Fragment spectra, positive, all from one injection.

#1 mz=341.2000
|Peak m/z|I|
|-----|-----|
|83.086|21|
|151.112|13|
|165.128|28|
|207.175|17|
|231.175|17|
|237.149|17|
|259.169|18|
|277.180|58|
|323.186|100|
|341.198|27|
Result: Fragments with one fitting formula: 165.128 C11H17O+, 151.112 C10H15O+, 83.086 C6H11+. No formula scored well. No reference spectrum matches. RT = 8.5 min

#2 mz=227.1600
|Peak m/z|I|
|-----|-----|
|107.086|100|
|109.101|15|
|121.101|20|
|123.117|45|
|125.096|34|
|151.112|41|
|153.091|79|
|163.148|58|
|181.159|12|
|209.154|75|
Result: No formula scored well. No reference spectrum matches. RT = 8.5 min

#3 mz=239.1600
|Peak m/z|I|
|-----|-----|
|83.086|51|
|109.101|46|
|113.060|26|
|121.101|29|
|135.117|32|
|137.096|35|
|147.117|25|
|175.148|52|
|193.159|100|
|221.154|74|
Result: Fragments with one fitting formula: 83.086 C6H11+. No formula scored well. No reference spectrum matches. RT = 8.5 min

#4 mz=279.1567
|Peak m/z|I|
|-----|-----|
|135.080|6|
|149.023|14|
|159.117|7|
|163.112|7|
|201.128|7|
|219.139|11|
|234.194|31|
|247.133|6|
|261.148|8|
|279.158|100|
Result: Ion C14H24NaO4+, likely [M+Na]+ of C14H24O4; structure open. This ion alone may not settle the call. Confidence 0.90. RT = 8.5 min.
Peaks:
m/z 135.080 C9H11O+
m/z 159.117 C12H15+
m/z 163.112 C11H15O+
m/z 201.128 C14H17O+ loss of H7NaO3
m/z 219.139 C14H19O2+ loss of H5NaO2
m/z 279.158 precursor

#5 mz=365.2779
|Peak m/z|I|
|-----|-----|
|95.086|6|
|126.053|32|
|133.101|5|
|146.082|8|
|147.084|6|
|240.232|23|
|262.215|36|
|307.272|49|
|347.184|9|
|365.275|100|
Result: Fragments with one fitting formula: 146.082 C6H12NO3+, 133.101 C10H13+, 95.086 C7H11+. No formula scored well. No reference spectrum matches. RT = 8.5 min

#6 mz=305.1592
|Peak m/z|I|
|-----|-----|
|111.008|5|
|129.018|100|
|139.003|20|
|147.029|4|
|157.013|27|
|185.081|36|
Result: [M+H]+ of C14H24O7; a weak lead is 5-butoxy-3-butoxycarbonyl-3-hydroxy-5-oxopentanoic acid, CCCCOC(=O)CC(O)(CC(=O)O)C(=O)OCCCC or something close to it. Likely class: Carboxylic acids and derivatives. Confidence 0.52. RT = 8.6 min.
Peaks:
m/z 111.008 C5H3O3+
m/z 129.018 C5H5O4+
m/z 147.029 C5H7O5+
m/z 157.013 C6H5O5+
m/z 185.081 C9H13O4+
Chance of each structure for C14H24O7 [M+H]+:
5-butoxy-3-butoxycarbonyl-3-hydroxy-5-oxopentanoic acid, CCCCOC(=O)CC(O)(CC(=O)O)C(=O)OCCCC: 0.19
1,3-Dibutyl citrate, CCCCOC(=O)CC(O)(CC(=O)OCCCC)C(=O)O: 0.19
CCCCOC(=O)CC(O)(CC(=O)OCC)C(=O)OCC: 0.03
something else: 0.59

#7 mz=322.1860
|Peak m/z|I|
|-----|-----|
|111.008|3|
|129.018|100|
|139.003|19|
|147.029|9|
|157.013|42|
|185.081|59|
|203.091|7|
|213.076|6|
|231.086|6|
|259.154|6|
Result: [M+NH4]+ of C14H24O7; a weak lead is 1,3-Dibutyl citrate, CCCCOC(=O)CC(O)(CC(=O)OCCCC)C(=O)O or something close to it. Likely class: Carboxylic acids and derivatives. Confidence 0.51. RT = 8.6 min.
Peaks:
m/z 129.018 C5H5O4+
m/z 147.029 C5H7O5+
m/z 157.013 C6H5O5+
m/z 203.091 C9H15O5+
m/z 259.154 C13H23O5+ loss of CH5NO2
Chance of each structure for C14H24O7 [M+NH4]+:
1,3-Dibutyl citrate, CCCCOC(=O)CC(O)(CC(=O)OCCCC)C(=O)O: 0.28
5-butoxy-3-butoxycarbonyl-3-hydroxy-5-oxopentanoic acid, CCCCOC(=O)CC(O)(CC(=O)O)C(=O)OCCCC: 0.09
something else: 0.63

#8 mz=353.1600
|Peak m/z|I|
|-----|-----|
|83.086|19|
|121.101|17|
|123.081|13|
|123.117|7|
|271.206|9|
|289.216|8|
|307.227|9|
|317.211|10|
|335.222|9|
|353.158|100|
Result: Fragments with one fitting formula: 123.117 C9H15+, 123.081 C8H11O+, 121.101 C9H13+, 83.086 C6H11+. No formula scored well. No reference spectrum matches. RT = 8.6 min

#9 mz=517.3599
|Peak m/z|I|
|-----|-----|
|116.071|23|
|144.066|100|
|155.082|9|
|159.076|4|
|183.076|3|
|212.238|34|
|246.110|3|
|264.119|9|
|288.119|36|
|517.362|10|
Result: Fragments with one fitting formula: 155.082 C7H11N2O2+, 144.066 C6H10NO3+, 116.071 C5H10NO2+. Ranked ion formulas (unconfirmed): C25H49N4O7+ (100% of fragment height). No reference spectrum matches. RT = 8.7 min

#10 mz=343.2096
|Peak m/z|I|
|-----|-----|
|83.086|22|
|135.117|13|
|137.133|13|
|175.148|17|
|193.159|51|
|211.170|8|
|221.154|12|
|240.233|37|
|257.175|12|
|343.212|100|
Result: Best ion formula, uncertain: C18H31O6+. Confidence 0.77. RT = 8.8 min.
Peaks:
m/z 83.086 C6H11+
m/z 135.117 C10H15+
m/z 137.133 C10H17+
m/z 175.148 C13H19+
m/z 193.159 C13H21O+
m/z 211.170 C13H23O2+
m/z 221.154 C14H21O2+
m/z 257.175 C14H25O4+ loss of C4H6O2
m/z 343.212 precursor

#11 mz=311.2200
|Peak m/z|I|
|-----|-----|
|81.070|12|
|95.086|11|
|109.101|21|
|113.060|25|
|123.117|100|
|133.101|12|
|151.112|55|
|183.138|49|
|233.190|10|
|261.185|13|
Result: Fragments with one fitting formula: 151.112 C10H15O+, 133.101 C10H13+, 123.117 C9H15+, 113.060 C6H9O2+, 109.101 C8H13+, 95.086 C7H11+, 81.070 C6H9+. Ranked ion formulas (unconfirmed): C16H32NaO4+ (89% of fragment height). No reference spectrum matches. RT = 8.8 min

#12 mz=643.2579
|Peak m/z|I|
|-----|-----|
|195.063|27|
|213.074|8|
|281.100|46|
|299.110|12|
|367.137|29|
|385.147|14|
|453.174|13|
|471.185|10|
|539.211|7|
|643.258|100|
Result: Likely CC(O)CC(=O)OC(C)CC(=O)OC(C)CC(=O)OC(C)CC(=O)OC(C)CC(=O)OC(C)CC(=O)OC(C)CC(=O)O (C28H44O15, [M+Na]+). Likely class: Carboxylic acids and derivatives. Confidence 0.80. RT = 8.8 min.
Peaks:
m/z 195.063 C8H12NaO4+
m/z 213.074 C8H14NaO5+
m/z 281.100 C12H18NaO6+
m/z 299.110 C12H20NaO7+
m/z 367.137 C16H24NaO8+
m/z 385.147 C16H26NaO9+
m/z 539.211 C24H36NaO12+
m/z 643.258 precursor
Chance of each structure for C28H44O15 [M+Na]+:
CC(O)CC(=O)OC(C)CC(=O)OC(C)CC(=O)OC(C)CC(=O)OC(C)CC(=O)OC(C)CC(=O)OC(C)CC(=O)O: 0.80
something else: 0.20

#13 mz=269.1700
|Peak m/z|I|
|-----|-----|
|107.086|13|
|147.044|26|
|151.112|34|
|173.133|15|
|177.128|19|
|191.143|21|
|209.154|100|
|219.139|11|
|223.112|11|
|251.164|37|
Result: Fragments with one fitting formula: 151.112 C10H15O+, 107.086 C8H11+. No formula scored well. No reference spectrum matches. RT = 8.8 min

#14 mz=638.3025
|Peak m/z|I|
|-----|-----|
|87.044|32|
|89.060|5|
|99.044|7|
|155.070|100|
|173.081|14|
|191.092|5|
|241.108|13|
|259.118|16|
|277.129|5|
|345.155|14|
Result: Likely CC(O)CC(=O)OC(C)CC(=O)OC(C)CC(=O)OC(C)CC(=O)OC(C)CC(=O)OC(C)CC(=O)OC(C)CC(=O)O (C28H44O15, [M+NH4]+). Likely class: Carboxylic acids and derivatives. Confidence 0.73. RT = 8.8 min.
Peaks:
m/z 87.044 C4H7O2+
m/z 89.060 C4H9O2+
m/z 99.044 C5H7O2+
m/z 155.070 C8H11O3+
m/z 173.081 C8H13O4+
m/z 191.092 C8H15O5+
m/z 241.108 C12H17O5+
m/z 259.118 C12H19O6+
m/z 277.129 C12H21O7+
m/z 345.155 C16H25O8+
Chance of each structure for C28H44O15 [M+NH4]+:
CC(O)CC(=O)OC(C)CC(=O)OC(C)CC(=O)OC(C)CC(=O)OC(C)CC(=O)OC(C)CC(=O)OC(C)CC(=O)O: 0.73
something else: 0.27

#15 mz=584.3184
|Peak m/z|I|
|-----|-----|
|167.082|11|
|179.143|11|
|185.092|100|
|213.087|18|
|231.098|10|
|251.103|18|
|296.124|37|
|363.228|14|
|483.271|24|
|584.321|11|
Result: Best ion formula, uncertain: C28H46N3O10+. Confidence 0.64. RT = 9.0 min.
Peaks:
m/z 167.082 C8H11N2O2+
m/z 179.143 C12H19O+
m/z 185.092 C8H13N2O3+
m/z 213.087 C9H13N2O4+
m/z 231.098 C9H15N2O5+
m/z 251.103 C12H15N2O4+
m/z 296.124 C13H18N3O5+
m/z 363.228 C20H31N2O4+
m/z 483.271 C24H39N2O8+
m/z 584.321 precursor

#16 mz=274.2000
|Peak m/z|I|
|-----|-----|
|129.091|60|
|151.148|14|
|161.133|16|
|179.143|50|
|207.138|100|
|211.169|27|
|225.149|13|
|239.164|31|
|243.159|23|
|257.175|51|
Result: Best ion formula, uncertain: C14H28NO4+. Confidence 0.74. RT = 9.0 min.
Peaks:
m/z 129.091 C7H13O2+
m/z 151.148 C11H19+
m/z 161.133 C12H17+
m/z 179.143 C12H19O+ loss of C2H9NO3
m/z 207.138 C13H19O2+ loss of CH9NO2
m/z 211.169 C13H23O2+ loss of CH5NO2
m/z 225.149 C13H21O3+ loss of CH7NO
m/z 239.164 C14H23O3+ loss of H2O + NH3
m/z 243.159 C13H23O4+ loss of CH5N
m/z 257.175 C14H25O4+ loss of NH3

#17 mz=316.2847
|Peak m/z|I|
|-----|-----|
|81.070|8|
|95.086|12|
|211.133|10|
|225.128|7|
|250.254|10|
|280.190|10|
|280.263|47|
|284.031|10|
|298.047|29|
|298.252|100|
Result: Best ion formula, uncertain: C18H38NO3+. RT = 9.0 min

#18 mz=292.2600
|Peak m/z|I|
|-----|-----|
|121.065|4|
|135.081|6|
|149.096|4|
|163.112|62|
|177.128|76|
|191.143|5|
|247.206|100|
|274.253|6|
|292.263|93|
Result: No formula scored well. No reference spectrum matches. RT = 9.0 min

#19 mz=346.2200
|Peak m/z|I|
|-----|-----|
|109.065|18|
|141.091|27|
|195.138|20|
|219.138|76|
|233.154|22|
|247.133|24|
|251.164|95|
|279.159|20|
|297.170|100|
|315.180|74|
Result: Fragments with one fitting formula: 141.091 C8H13O2+, 109.065 C7H9O+. No formula scored well. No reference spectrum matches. RT = 9.1 min

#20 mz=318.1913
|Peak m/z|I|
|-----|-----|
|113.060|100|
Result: Best ion formula, uncertain: C15H28NO6+. Confidence 0.88. RT = 9.2 min.
Peaks:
m/z 113.060 C6H9O2+

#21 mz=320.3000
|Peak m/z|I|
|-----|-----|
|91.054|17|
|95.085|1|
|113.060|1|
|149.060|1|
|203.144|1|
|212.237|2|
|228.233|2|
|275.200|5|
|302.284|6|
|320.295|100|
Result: Fragments with one fitting formula: 113.060 C6H9O2+, 95.085 C7H11+, 91.054 C7H7+. Often a marker: 91.054 (benzyl or tropylium); isomers are possible. No formula scored well. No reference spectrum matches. RT = 9.2 min

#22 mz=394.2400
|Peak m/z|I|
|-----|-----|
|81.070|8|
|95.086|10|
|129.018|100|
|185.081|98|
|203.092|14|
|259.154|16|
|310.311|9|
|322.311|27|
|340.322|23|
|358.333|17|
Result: Fragments with one fitting formula: 95.086 C7H11+, 81.070 C6H9+. No formula scored well. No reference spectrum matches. RT = 9.3 min

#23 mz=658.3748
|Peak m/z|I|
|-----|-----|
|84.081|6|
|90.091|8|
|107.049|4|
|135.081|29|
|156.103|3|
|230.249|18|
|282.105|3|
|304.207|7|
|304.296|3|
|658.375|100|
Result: Ranked ion formulas (unconfirmed): C40H52NO7+ (91% of fragment height). Top candidate: [M+H]+ of C40H51NO7. Assuming C40H52NO7+: main product ions: 304.207 C22H26N+, 230.249 C14H32NO+, 156.103 C8H14NO2+, 135.081 C9H11O+, 107.049 C7H7O+, 90.091 C4H12NO+, 84.081 C5H10N+. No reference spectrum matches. RT = 9.3 min

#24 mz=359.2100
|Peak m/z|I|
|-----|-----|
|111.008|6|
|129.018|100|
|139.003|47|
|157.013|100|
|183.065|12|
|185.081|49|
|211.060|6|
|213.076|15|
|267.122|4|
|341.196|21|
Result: Fragments with one fitting formula: 157.013 C6H5O5+, 111.008 C5H3O3+. No formula scored well. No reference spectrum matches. RT = 9.4 min

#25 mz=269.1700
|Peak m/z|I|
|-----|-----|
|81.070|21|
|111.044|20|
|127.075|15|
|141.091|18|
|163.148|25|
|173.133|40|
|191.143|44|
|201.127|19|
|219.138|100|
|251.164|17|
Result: Fragments with one fitting formula: 163.148 C12H19+, 81.070 C6H9+. No formula scored well. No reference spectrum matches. RT = 9.5 min

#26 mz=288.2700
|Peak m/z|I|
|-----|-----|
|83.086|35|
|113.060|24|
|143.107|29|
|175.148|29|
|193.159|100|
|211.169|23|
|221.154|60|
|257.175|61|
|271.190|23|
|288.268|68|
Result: Fragments with one fitting formula: 83.086 C6H11+. No formula scored well. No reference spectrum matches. RT = 9.6 min

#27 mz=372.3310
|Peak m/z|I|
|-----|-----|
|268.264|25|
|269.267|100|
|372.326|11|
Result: Best ion formula, uncertain: C21H43N2O3+. The selected precursor is its M+1 isotope peak. RT = 9.6 min

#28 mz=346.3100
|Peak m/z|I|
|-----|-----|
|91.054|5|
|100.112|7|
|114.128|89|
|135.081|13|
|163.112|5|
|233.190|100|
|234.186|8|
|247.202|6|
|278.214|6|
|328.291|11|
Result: Fragments with one fitting formula: 135.081 C9H11O+, 114.128 C7H16N+, 100.112 C6H14N+, 91.054 C7H7+. Ranked ion formulas (unconfirmed): C23H40NO+ (80% of fragment height). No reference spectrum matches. RT = 9.6 min

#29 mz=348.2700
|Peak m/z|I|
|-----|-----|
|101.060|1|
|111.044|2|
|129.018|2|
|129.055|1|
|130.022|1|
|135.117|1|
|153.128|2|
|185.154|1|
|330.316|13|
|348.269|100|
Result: Fragments with one fitting formula: 135.117 C10H15+, 129.055 C6H9O3+, 111.044 C6H7O2+, 101.060 C5H9O2+. No formula scored well. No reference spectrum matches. RT = 9.8 min

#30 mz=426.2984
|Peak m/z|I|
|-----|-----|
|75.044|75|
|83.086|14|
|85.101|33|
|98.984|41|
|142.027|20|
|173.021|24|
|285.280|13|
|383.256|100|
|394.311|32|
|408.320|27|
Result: Tentatively the lipid LPE O-15:0 (C20H44NO6P, [M+H]+). Confidence 0.64. RT = 9.9 min.
Peaks:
m/z 75.044 C3H7O2+
m/z 83.086 C6H11+
m/z 85.101 C6H13+
m/z 98.984 H4O4P+
m/z 142.027 C2H9NO4P+
m/z 173.021 C3H10O6P+
m/z 285.280 C18H37O2+
m/z 383.256 C18H40O6P+ loss of C2H5N

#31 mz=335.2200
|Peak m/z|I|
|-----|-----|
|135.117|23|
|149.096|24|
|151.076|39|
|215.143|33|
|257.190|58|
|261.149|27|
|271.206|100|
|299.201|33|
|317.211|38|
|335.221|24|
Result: Best ion formula, uncertain: C18H32NaO4+. The call may need more than this one scan. Confidence 0.72. RT = 9.9 min.
Peaks:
m/z 135.117 C10H15+
m/z 149.096 C10H13O+
m/z 151.076 C9H11O2+
m/z 215.143 C15H19O+
m/z 257.190 C18H25O+ loss of H7NaO3
m/z 335.221 precursor

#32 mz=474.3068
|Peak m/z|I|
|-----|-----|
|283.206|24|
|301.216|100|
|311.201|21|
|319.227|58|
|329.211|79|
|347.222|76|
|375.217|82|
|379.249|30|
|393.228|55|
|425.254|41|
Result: Ion C24H44NO8+, likely [M+NH4]+ of C24H40O8; structure open. Confidence 0.97. RT = 9.9 min.
Peaks:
m/z 311.201 C21H27O2+
m/z 329.211 C21H29O3+
m/z 347.222 C21H31O4+
m/z 375.217 C22H31O5+ loss of C2H13NO3
m/z 379.249 C22H35O5+ loss of C2H9NO3
m/z 393.228 C22H33O6+ loss of C2H11NO2
m/z 425.254 C23H37O7+ loss of CH7NO

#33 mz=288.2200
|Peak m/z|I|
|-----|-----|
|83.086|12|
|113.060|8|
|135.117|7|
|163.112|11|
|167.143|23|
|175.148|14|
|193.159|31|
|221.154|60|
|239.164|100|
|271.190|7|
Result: Fragments with one fitting formula: 83.086 C6H11+. No formula scored well. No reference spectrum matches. RT = 9.9 min

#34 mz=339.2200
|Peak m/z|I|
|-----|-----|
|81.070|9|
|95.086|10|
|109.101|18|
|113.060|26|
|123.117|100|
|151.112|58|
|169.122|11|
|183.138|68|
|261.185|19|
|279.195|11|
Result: Fragments with one fitting formula: 151.112 C10H15O+, 123.117 C9H15+, 113.060 C6H9O2+, 109.101 C8H13+, 95.086 C7H11+, 81.070 C6H9+. No formula scored well. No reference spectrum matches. RT = 9.9 min

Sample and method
Source given for the study: environmental samples
Mass spectrometer: Q Exactive
This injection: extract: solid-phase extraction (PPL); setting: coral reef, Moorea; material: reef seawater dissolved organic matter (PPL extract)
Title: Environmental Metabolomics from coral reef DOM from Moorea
